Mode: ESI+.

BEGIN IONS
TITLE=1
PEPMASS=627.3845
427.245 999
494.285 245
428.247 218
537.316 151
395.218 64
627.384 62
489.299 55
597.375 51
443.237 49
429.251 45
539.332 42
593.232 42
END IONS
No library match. Ranked ion formulas (unconfirmed): C35H56NaO8+ (score 0.08, explains 86%). RT 10.7 min.

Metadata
Sample origin: Streptomyces
Acquired on: Bruker maXis ESI Quadrupole TOF
Study design: Extracts of many Streptomyces strains, mostly insect-associated, were profiled by untargeted LC-MS metabolomics to compare chemical diversity. Each run is a different strain grown on agar, so the design is a strain survey without defined replicate groups.
This injection: material: agar culture extract; extract: methanol, solid phase extraction; medium: YPM agar
